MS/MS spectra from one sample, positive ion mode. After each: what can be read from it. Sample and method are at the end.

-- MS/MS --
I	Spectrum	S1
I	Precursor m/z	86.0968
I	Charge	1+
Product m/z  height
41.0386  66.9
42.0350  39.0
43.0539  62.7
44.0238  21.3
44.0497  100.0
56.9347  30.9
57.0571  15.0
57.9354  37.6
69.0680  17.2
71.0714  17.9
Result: Ion formula probably C5H12N+. The call may need more than this one scan.
Annotated peaks: 41.0386: C3H5+; 43.0539: C3H7+; 44.0497: C2H6N+
Possible structures for C5H11N [M+H]+ (probability): 1-propylaziridine, CCCN1CC1 (0.04); 3-methylbutan-1-imine, CC(C)CC=N (0.03); pentan-2-imine, CCCC(C)=N (0.03); not listed (0.90)

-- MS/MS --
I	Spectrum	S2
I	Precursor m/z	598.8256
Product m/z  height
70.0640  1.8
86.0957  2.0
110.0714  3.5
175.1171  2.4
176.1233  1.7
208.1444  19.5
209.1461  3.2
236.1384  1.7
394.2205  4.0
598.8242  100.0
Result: Low-mass fragments fit 110.0714 C5H8N3+, 86.0957 C5H12N+. Possible markers: 110.0714 (histidine immonium).

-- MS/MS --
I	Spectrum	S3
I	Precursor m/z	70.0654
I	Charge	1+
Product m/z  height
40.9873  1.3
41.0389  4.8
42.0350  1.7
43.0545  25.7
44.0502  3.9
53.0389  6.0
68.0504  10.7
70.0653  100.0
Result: Ion C4H8N+, likely [M+H]+ of C4H7N; structure open.
Annotated peaks: 41.0389: C3H5+; 43.0545: C3H7+; 44.0502: C2H6N+; 53.0389: C4H5+; 70.0653: C4H8N+ (precursor)

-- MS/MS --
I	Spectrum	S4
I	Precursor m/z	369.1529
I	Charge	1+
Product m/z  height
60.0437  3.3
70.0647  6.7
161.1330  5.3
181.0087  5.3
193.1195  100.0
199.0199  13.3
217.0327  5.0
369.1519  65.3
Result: Ion C16H26NaO8+, likely [M+Na]+ of C16H26O8; structure open.
Annotated peaks: 161.1330: C12H17+; 193.1195: C10H18NaO2+; 369.1519: C16H26NaO8+ (precursor)

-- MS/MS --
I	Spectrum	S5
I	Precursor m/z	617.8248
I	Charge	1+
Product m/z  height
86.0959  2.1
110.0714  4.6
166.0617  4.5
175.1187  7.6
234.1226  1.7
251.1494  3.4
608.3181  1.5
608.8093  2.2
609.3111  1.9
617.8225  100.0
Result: Low-mass fragments fit 110.0714 C5H8N3+, 86.0959 C5H12N+. Possible markers: 110.0714 (histidine immonium), 86.0959 (leucine or isoleucine immonium).

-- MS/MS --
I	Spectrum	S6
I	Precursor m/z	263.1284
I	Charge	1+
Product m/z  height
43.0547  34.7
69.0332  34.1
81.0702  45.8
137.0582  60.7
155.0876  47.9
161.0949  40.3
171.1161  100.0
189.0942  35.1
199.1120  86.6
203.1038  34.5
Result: Ion C15H19O4+, likely [M+H]+ of C15H18O4; structure open.

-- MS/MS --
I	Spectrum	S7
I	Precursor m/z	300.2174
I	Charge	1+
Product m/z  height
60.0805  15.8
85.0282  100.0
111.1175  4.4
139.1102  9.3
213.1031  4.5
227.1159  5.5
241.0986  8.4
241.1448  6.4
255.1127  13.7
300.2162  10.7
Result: Candidate ion formulas, none certain: C16H30NO4+ (score 0.24, explains 37%). Low-mass fragments fit 85.0282 C4H5O2+, 60.0805 C3H10N+. Possible markers: 85.0282 (the acylcarnitine marker).

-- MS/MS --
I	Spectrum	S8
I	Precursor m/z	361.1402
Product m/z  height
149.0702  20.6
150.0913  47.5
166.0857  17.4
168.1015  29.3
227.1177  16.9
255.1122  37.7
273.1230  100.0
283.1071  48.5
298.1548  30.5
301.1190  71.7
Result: Ion C18H21N2O6+, likely [M+H]+ of C18H20N2O6; structure open.
Annotated peaks: 149.0702: C8H9N2O+; 150.0913: C9H12NO+; 166.0857: C9H12NO2+; 168.1015: C9H14NO2+; 227.1177: C14H15N2O+; 255.1122: C15H15N2O2+; 273.1230: C15H17N2O3+; 283.1071: C16H15N2O3+
Possible structures for C18H20N2O6 [M+H]+ (probability): CC1=C(CCC(=O)O)C(=Cc2[nH]c(C=O)c(C)c2CCC(=O)O)NC1=O (in silico) (0.09); Cc1c(-c2[nH]c(C=O)c(CCC(=O)O)c2C)[nH]c(C=O)c1CCC(=O)O (in silico) (0.03); Cc1c(C=O)[nH]c(-c2[nH]c(C=O)c(C)c2CCC(=O)O)c1CCC(=O)O (in silico) (0.03); not listed (0.85)

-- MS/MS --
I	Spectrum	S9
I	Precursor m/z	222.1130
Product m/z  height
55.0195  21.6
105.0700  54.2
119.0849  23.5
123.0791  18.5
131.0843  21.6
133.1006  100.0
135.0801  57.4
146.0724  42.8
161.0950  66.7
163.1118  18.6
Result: Tentatively Metaxalone, Cc1cc(C)cc(OCC2CN=C(O)O2)c1 (C12H15NO3, [M+H]+). Class: Phenol ethers.
Annotated peaks: 105.0700: C8H9+; 119.0849: C9H11+; 133.1006: C10H13+; 135.0801: C9H11O+; 146.0724: C10H10O+•; 161.0950: C11H13O+; 163.1118: C11H15O+
Possible structures for C12H15NO3 [M+H]+ (probability): Metaxalone, Cc1cc(C)cc(OCC2CN=C(O)O2)c1 (0.58); not listed (0.42)

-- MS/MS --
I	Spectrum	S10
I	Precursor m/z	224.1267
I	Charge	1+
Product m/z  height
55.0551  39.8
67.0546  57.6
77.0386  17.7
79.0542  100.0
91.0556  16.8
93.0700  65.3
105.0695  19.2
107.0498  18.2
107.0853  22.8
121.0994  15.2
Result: Low-mass fragments fit 107.0853 C8H11+, 105.0695 C8H9+, 93.0700 C7H9+, 79.0542 C6H7+, 77.0386 C6H5+, 67.0546 C5H7+.

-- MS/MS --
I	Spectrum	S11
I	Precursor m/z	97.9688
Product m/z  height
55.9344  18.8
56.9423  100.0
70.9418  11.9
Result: Reads as inorganic or metal-containing ion.

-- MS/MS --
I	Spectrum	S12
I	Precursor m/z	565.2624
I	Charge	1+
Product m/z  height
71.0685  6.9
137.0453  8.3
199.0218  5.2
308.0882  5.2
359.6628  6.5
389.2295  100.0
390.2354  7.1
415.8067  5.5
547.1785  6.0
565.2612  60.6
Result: Ion formula probably C27H42NaO11+.
Annotated peaks: 199.0218: C6H8NaO6+; 389.2295: C21H34NaO5+; 565.2612: C27H42NaO11+ (precursor)
Possible structures for C27H42O11 [M+Na]+ (probability): CC12CCC(O)CC1CCC1C2C(O)CC2(C)C1CCC2(O)C(=O)COC1OC(C(=O)O)C(O)C(O)C1O (0.10); not listed (0.90)

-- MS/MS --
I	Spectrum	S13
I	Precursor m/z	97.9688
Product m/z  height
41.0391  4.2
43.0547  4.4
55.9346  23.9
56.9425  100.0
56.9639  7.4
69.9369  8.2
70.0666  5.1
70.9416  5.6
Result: Reads as inorganic or metal-containing ion.

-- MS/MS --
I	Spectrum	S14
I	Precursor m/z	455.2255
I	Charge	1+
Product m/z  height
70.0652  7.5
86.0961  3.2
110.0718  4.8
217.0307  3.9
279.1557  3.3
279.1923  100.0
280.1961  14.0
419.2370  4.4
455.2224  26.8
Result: Mass differences fit C6H8O6 to 279.1923. Low-mass fragments fit 70.0652 C4H8N+.

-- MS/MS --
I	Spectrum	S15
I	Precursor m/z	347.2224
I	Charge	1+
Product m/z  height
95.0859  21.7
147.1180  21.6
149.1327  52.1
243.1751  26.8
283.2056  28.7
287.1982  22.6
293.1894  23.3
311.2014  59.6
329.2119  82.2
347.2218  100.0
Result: The ion is C21H31O4+.

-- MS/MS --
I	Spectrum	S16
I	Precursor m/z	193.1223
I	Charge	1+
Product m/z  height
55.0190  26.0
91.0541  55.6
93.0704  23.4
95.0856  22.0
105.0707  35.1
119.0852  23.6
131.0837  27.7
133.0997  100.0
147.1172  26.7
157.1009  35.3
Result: The ion is C12H17O2+.
Annotated peaks: 91.0541: C7H7+; 93.0704: C7H9+; 95.0856: C7H11+; 105.0707: C8H9+; 119.0852: C9H11+; 147.1172: C11H15+; 157.1009: C12H13+
Possible structures for C12H16O2 [M+H]+ (probability): 8-tricyclo[5.2.1.02,6]dec-4-enyl acetate, CC(=O)OC1CC2CC1C1C=CCC21 (0.15); CC(=O)OC1CC2CC1C1CC=CC21 (0.04); CCC1(C)C2OC(=O)C3C=CCCC321 (0.03); not listed (0.78)

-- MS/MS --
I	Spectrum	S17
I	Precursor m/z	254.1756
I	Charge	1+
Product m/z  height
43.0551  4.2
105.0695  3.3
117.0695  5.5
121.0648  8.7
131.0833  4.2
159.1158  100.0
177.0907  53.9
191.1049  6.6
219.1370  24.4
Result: Mass differences fit H2O + NH3 to 219.1370. Low-mass fragments fit 121.0648 C8H9O+.

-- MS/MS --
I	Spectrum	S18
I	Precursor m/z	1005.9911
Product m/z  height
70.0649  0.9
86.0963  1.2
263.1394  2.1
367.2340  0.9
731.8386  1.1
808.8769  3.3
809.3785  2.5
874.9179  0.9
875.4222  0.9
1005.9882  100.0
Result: Low-mass fragments fit 86.0963 C5H12N+, 70.0649 C4H8N+. Possible markers: 86.0963 (leucine or isoleucine immonium), 70.0649 (proline immonium).

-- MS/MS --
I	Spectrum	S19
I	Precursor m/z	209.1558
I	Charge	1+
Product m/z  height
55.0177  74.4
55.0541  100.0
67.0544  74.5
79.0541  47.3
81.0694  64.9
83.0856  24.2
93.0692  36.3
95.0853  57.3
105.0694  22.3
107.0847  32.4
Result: Unassigned.

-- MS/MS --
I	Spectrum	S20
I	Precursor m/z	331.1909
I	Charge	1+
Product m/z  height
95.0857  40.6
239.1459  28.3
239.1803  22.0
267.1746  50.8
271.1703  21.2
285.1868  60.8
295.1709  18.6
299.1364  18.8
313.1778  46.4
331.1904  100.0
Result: The ion is C20H27O4+.

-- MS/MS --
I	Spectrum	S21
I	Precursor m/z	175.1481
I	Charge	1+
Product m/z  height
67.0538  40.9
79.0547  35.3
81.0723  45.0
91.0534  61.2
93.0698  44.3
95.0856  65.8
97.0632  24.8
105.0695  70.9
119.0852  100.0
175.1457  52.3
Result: Mass differences fit C4H8 to 119.0852. Low-mass fragments fit 119.0852 C9H11+, 105.0695 C8H9+, 95.0856 C7H11+, 93.0698 C7H9+, 79.0547 C6H7+, 67.0538 C5H7+.

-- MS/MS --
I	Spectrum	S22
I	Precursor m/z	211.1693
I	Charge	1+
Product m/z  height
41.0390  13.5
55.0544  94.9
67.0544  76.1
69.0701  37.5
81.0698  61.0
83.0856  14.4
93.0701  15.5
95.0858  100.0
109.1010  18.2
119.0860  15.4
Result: Probably FA 13:1;O, C13H24O3, as [M+H-H2O]+.
Annotated peaks: 41.0390: C3H5+; 55.0544: C4H7+; 67.0544: C5H7+; 69.0701: C5H9+; 81.0698: C6H9+; 83.0856: C6H11+; 93.0701: C7H9+; 95.0858: C7H11+; 109.1010: C8H13+

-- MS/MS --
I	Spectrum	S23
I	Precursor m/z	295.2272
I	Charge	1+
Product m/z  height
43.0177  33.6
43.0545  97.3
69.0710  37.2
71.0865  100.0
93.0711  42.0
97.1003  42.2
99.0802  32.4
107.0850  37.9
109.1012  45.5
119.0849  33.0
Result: The ion is C18H31O3+.
Annotated peaks: 43.0177: C2H3O+; 43.0545: C3H7+; 97.1003: C7H13+; 99.0802: C6H11O+; 107.0850: C8H11+; 109.1012: C8H13+; 119.0849: C9H11+

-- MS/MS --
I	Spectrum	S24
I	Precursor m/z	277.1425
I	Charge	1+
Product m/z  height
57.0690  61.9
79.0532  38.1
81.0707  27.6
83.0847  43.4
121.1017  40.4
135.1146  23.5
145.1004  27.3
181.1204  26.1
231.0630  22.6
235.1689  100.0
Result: Mass differences fit C5H8O4 to 145.1004. Low-mass fragments fit 145.1004 C11H13+.

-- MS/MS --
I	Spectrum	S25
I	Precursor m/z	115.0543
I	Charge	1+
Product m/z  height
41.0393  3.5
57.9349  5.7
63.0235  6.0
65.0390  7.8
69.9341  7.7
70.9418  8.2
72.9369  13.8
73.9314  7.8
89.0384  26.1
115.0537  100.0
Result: The ion is C9H7+. Possibly formed in the source.

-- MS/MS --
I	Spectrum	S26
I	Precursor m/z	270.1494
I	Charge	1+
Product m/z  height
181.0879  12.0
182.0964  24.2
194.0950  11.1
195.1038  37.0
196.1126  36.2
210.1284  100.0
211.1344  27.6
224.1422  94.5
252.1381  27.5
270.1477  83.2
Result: Ion C17H20NO2+, likely [M+H]+ of C17H19NO2; structure open.
Annotated peaks: 181.0879: C13H11N+•; 182.0964: C13H12N+; 195.1038: C14H13N+•; 196.1126: C14H14N+; 224.1422: C16H18N+; 252.1381: C17H18NO+; 270.1477: C17H20NO2+ (precursor)
Possible structures (probability): O=C(O)CC1(c2ccc3[nH]c4c(c3c2)CCCC4)CC1 as [M+H]+ (0.11); Etodolac, CCc1cccc2c3c([nH]c12)C(CC)(CC(=O)O)OCC3 as [M+H-H2O]+ (0.09); CCc1cccc2c(C(=CC(=O)O)C3CC3)c(C)[nH]c12 as [M+H]+ (0.04); not listed (0.76)

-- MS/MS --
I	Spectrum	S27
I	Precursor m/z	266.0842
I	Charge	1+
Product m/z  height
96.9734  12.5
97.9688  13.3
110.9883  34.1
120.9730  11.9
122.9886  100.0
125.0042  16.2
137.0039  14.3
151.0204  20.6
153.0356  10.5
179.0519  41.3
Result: Unknown.

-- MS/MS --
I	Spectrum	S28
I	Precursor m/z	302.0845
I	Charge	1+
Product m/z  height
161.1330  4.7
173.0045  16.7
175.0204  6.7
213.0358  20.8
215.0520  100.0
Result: Candidate ion formulas, none certain: C16H16NO3S+ (score 0.31, explains 54%).

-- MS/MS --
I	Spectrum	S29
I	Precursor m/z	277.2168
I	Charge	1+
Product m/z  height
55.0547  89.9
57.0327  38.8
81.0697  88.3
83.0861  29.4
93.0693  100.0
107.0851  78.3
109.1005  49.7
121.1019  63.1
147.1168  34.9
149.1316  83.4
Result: Low-mass fragments fit 147.1168 C11H15+, 109.1005 C8H13+, 107.0851 C8H11+, 93.0693 C7H9+, 81.0697 C6H9+, 55.0547 C4H7+.

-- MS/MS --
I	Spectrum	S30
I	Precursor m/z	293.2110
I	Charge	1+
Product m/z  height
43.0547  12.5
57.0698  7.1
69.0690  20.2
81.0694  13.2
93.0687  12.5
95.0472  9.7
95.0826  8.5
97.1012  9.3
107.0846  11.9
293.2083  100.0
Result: Low-mass fragments fit 97.1012 C7H13+, 81.0694 C6H9+, 57.0698 C4H9+, 43.0547 C3H7+.

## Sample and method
Sample origin: Homo sapiens
Mass spectrometer: 6545 Q-TOF LC/MS
Study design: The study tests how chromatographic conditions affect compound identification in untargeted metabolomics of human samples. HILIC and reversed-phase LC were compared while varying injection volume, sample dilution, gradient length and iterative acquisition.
Dose: 25 uL injection
Study: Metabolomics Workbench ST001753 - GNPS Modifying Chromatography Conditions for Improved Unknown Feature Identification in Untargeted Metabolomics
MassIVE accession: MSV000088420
